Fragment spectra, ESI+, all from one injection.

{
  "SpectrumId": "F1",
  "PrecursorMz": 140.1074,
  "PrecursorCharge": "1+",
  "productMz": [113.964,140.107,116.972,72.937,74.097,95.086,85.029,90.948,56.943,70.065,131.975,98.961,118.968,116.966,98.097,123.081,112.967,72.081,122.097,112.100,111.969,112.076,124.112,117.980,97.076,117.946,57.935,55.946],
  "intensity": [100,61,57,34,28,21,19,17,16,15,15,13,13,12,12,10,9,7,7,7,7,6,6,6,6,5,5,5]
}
Tentative composition C8H14NO+. Some main peaks are unassigned, so the spectrum may be mixed. Eluted at 2.8 min.

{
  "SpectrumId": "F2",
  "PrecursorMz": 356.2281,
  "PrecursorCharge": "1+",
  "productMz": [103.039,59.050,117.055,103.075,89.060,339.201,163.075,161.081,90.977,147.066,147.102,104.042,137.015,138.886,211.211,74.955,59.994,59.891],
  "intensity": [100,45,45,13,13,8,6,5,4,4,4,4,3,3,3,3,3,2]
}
Tentatively CCOC(=O)COCCOCCOCCOCCOCCOC or a related isomer (C15H30O8, [M+NH4]+). Class: Carboxylic acids and derivatives. (p = 0.51). Eluted at 2.8 min.
Ranked candidates for C15H30O8 [M+NH4]+: CCOCCOCCOCCOCCOCCOCC(=O)OC 0.06; CCOC(=O)COCCOCCOCCOCCOCCOC 0.06; other 0.88
Peak formulas, by exact mass: 59.050: C3H7O+; 89.060: C4H9O2+; 103.039: C4H7O3+; 103.075: C5H11O2+; 117.055: C5H9O3+; 147.066: C6H11O4+; 161.081: C7H13O4+ loss of C8H21NO4; 163.075: C10H11O2+ loss of C5H23NO6; 339.201: C15H31O8+ loss of NH3

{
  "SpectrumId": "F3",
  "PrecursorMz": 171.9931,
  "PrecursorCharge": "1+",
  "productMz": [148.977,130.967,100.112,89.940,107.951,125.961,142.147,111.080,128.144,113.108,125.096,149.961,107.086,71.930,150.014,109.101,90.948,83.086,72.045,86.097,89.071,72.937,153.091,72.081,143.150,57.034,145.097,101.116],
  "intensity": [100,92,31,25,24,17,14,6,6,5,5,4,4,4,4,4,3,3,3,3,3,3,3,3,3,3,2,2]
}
Reads as inorganic or metal-containing ion. (p = 0.80). Eluted at 2.8 min.

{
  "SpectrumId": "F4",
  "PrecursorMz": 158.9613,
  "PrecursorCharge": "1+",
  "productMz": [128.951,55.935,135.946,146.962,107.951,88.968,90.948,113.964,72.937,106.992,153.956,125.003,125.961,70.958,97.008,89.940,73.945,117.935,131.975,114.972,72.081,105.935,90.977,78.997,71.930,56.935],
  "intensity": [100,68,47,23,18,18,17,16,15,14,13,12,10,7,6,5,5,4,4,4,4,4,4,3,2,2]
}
Reads as inorganic or metal-containing ion. (p = 0.80). Eluted at 2.8 min.

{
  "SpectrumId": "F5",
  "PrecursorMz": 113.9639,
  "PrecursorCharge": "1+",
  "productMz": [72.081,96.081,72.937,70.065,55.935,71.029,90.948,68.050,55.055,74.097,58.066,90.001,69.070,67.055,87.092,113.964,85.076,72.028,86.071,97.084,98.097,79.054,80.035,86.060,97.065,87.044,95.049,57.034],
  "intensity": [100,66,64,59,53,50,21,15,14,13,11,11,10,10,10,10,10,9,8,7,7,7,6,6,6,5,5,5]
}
Probably not a sample metabolite as such: iron adduct ion, FeC2H4NO+. A better scan would help confirm this. (p = 0.95). Eluted at 2.8 min.

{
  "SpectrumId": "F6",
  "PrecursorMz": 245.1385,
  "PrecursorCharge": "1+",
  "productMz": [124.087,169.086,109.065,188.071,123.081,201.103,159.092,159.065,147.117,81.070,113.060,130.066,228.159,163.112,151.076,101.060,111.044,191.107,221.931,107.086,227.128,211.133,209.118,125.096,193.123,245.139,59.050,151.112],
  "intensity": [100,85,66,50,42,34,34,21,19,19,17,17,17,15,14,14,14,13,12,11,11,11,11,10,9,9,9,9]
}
Tentative composition C12H21O5+. (p = 0.86). Eluted at 2.8 min.
Peak formulas, by exact mass: 59.050: C3H7O+ loss of C9H14O4; 81.070: C6H9+ loss of C6H12O5; 101.060: C5H9O2+ loss of C7H12O3; 107.086: C8H11+ loss of C4H10O5; 109.065: C7H9O+ loss of C5H12O4; 111.044: C6H7O2+ loss of C6H14O3; 113.060: C6H9O2+ loss of C6H12O3; 123.081: C8H11O+ loss of C4H10O4; 125.096: C8H13O+ loss of C4H8O4; 147.117: C11H15+ loss of CH6O5; 151.076: C9H11O2+ loss of C3H10O3; 151.112: C10H15O+ loss of C2H6O4; 159.065: C7H11O4+ loss of C5H10O; 163.112: C11H15O+ loss of CH6O4; 169.086: C9H13O3+ loss of C3H8O2; 191.107: C12H15O2+ loss of 3 H2O; 209.118: C12H17O3+ loss of 2 H2O; 227.128: C12H19O4+ loss of H2O; 245.139: C12H21O5+ (precursor)

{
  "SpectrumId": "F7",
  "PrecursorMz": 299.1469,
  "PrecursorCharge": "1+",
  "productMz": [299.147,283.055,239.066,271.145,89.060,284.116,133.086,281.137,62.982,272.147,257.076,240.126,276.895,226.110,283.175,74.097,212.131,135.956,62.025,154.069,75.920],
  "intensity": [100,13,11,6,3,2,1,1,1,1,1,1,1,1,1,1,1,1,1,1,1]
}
Tentative composition C13H24NaO6+. This ion alone may not settle the call. Eluted at 2.8 min.

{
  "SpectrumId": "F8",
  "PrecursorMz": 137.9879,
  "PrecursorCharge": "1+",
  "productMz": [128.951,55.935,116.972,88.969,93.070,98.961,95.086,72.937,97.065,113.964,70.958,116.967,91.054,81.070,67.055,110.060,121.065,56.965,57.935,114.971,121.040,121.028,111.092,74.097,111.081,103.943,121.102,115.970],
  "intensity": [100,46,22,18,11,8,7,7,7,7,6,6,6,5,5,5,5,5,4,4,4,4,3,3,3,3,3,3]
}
Reads as inorganic or metal-containing ion. (p = 0.80). Eluted at 2.8 min.

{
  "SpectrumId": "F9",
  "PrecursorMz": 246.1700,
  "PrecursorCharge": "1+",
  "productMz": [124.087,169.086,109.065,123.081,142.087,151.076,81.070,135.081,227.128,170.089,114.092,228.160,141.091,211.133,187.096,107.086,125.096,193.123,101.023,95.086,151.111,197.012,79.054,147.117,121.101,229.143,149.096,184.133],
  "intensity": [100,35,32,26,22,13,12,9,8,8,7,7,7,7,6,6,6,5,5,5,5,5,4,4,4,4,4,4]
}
Tentative composition C12H24NO4+. (p = 0.87). Eluted at 2.9 min.
Peak formulas, by exact mass: 79.054: C6H7+ loss of C6H17NO4; 81.070: C6H9+ loss of C6H15NO4; 95.086: C7H11+ loss of C5H13NO4; 101.023: C4H5O3+ loss of C8H19NO; 107.086: C8H11+ loss of C4H13NO4; 109.065: C7H9O+ loss of C5H15NO3; 123.081: C8H11O+ loss of C4H13NO3; 125.096: C8H13O+ loss of C4H11NO3; 135.081: C9H11O+ loss of C3H13NO3; 141.091: C8H13O2+ loss of C4H11NO2; 147.117: C11H15+ loss of CH9NO4; 151.076: C9H11O2+ loss of C3H13NO2; 151.111: C10H15O+ loss of C2H9NO3; 169.086: C9H13O3+ loss of C3H11NO; 187.096: C9H15O4+ loss of C3H9N; 193.123: C12H17O2+ loss of 2 H2O + NH3; 211.133: C12H19O3+ loss of H2O + NH3; 228.160: C12H22NO3+ loss of H2O

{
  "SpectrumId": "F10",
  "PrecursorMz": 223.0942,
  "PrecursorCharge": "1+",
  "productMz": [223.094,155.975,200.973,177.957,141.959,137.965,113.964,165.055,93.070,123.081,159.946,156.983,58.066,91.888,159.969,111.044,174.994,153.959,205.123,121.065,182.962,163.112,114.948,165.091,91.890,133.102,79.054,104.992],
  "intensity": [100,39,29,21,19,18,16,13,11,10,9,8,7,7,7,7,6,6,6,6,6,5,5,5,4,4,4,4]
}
Ion formula C10H16NaO4+; adduct and structure open. This ion alone may not settle the call. Some main peaks are unassigned, so the spectrum may be mixed. Eluted at 2.9 min.

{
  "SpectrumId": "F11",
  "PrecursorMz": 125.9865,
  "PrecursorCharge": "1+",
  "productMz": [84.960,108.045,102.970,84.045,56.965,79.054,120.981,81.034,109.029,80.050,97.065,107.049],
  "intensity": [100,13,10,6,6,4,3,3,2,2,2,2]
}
Probably not a sample metabolite as such: calcium adduct ion, CaC3H4NO2+. (p = 0.65). Eluted at 2.9 min.

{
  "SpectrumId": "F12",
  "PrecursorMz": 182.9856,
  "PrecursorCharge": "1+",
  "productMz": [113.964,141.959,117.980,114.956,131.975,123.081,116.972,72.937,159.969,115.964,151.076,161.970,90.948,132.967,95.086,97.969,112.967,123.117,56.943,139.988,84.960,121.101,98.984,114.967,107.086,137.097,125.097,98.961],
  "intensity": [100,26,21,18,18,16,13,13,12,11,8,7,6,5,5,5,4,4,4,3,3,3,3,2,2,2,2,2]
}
Reads as inorganic or metal-containing ion. (p = 0.80). Eluted at 2.9 min.

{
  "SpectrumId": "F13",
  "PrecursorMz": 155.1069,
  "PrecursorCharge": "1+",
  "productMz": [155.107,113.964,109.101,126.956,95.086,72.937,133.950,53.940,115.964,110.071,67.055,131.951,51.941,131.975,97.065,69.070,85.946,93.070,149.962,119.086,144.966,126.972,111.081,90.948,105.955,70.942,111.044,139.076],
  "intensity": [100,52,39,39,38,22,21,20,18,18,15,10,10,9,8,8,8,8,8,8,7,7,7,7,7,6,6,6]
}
Ion C9H15O2+, likely [M+H]+ of C9H14O2; structure open. Eluted at 2.9 min.

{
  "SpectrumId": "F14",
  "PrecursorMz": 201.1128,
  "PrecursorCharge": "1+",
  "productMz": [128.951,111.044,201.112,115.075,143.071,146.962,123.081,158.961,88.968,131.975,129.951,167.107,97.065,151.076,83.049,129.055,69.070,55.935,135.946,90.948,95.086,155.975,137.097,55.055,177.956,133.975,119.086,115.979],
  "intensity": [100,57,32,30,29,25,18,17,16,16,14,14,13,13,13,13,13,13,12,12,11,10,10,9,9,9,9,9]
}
Tentative composition C10H17O4+. Eluted at 3.0 min.

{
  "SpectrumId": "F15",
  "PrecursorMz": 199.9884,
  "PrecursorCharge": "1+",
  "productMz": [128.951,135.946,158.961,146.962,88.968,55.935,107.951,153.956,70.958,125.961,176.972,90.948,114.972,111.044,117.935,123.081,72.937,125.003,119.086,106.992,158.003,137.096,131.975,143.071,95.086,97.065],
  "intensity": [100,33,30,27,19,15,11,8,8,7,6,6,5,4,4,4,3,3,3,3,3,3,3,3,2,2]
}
Reads as inorganic or metal-containing ion. (p = 0.80). Eluted at 3.0 min.

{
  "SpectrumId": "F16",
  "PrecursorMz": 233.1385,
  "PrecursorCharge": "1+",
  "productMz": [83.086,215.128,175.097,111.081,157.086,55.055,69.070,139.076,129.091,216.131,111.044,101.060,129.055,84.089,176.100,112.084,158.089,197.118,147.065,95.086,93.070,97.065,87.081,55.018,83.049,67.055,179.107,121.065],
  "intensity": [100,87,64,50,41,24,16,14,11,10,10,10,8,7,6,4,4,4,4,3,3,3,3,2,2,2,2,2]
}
Tentatively 8-(3-hydroxypropoxy)-8-oxooctanoic acid, O=C(O)CCCCCCC(=O)OCCCO or a related isomer (C11H20O5, [M+H]+). (p = 0.52). Eluted at 3.0 min.
Ranked candidates for C11H20O5 [M+H]+: 8-(3-hydroxypropoxy)-8-oxooctanoic acid, O=C(O)CCCCCCC(=O)OCCCO 0.38; CC(O)COC(=O)CCCCCCC(=O)O (in silico) 0.04; other 0.58
Peak formulas, by exact mass: 55.055: C4H7+ loss of C7H14O5; 69.070: C5H9+ loss of C6H12O5; 83.086: C6H11+ loss of C5H10O5; 101.060: C5H9O2+ loss of C6H12O3; 111.044: C6H7O2+ loss of C5H14O3; 111.081: C7H11O+ loss of C4H10O4; 129.055: C6H9O3+ loss of C5H12O2; 129.091: C7H13O2+ loss of C4H8O3; 139.076: C8H11O2+ loss of C3H10O3; 157.086: C8H13O3+ loss of C3H8O2; 175.097: C8H15O4+ loss of C3H6O; 215.128: C11H19O4+ loss of H2O

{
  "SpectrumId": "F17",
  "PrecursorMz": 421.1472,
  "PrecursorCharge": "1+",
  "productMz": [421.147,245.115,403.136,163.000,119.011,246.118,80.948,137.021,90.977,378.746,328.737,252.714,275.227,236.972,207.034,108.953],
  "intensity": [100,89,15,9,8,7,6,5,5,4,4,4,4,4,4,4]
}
Ion C19H26NaO9+, likely [M+Na]+ of C19H26O9; structure open. (p = 0.71). Eluted at 3.0 min.
Peak formulas, by exact mass: 119.011: C5H4NaO2+; 137.021: C5H6NaO3+; 163.000: C6H4NaO4+; 245.115: C13H18NaO3+ loss of C6H8O6; 403.136: C19H24NaO8+ loss of H2O; 421.147: C19H26NaO9+ (precursor)

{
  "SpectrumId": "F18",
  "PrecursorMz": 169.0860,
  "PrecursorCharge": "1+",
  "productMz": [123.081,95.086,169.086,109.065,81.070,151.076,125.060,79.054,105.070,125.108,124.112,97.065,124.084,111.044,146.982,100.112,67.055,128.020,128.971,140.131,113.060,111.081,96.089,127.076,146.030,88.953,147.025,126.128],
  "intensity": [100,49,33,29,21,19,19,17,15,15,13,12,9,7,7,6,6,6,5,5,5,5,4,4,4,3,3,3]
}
Ion C9H13O3+, likely [M+H]+ of C9H12O3; structure open. (p = 0.89). Eluted at 3.0 min.
Peak formulas, by exact mass: 67.055: C5H7+ loss of C4H6O3; 79.054: C6H7+ loss of C3H6O3; 81.070: C6H9+ loss of C3H4O3; 95.086: C7H11+ loss of C2H2O3; 97.065: C6H9O+ loss of C3H4O2; 105.070: C8H9+ loss of CH2O2 + H2O; 109.065: C7H9O+ loss of C2H4O2; 111.044: C6H7O2+ loss of C3H6O; 111.081: C7H11O+ loss of C2H2O2; 113.060: C6H9O2+ loss of C3H4O; 123.081: C8H11O+ loss of CH2O2; 125.060: C7H9O2+ loss of C2H4O; 127.076: C7H11O2+ loss of C2H2O; 151.076: C9H11O2+ loss of H2O; 169.086: C9H13O3+ (precursor)

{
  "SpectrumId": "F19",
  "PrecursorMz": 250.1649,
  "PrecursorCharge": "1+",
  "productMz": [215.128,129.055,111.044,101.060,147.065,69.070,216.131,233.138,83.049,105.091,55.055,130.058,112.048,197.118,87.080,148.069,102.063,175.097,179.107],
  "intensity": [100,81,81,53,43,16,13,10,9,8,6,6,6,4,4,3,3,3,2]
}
[M+NH4]+ of C11H20O5; best candidate, uncertain: neopentyl glycol adipate, CC(C)(CO)COC(=O)CCCCC(=O)O. Class: Hydroxy acids and derivatives. (p = 0.64). Eluted at 3.0 min.
Ranked candidates for C11H20O5 [M+NH4]+: neopentyl glycol adipate, CC(C)(CO)COC(=O)CCCCC(=O)O 0.64; 6-(2-hydroxypentoxy)-6-oxohexanoic acid, CCCC(O)COC(=O)CCCCC(=O)O 0.04; 6-(3-hydroxypentoxy)-6-oxohexanoic acid, CCC(O)CCOC(=O)CCCCC(=O)O 0.04; 6-(5-hydroxypentoxy)-6-oxohexanoic acid, O=C(O)CCCCC(=O)OCCCCCO 0.03; other 0.25
Peak formulas, by exact mass: 55.055: C4H7+ loss of C7H17NO5; 69.070: C5H9+ loss of C6H15NO5; 83.049: C5H7O+ loss of C6H17NO4; 87.080: C5H11O+ loss of C6H13NO4; 101.060: C5H9O2+ loss of C6H15NO3; 105.091: C5H13O2+ loss of C6H11NO3; 111.044: C6H7O2+ loss of C5H17NO3; 129.055: C6H9O3+ loss of C5H15NO2; 147.065: C6H11O4+ loss of C5H13NO; 197.118: C11H17O3+ loss of 2 H2O + NH3; 215.128: C11H19O4+ loss of H2O + NH3; 233.138: C11H21O5+ loss of NH3

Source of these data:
Organism: Homo sapiens
Instrument: Q Exactive
Study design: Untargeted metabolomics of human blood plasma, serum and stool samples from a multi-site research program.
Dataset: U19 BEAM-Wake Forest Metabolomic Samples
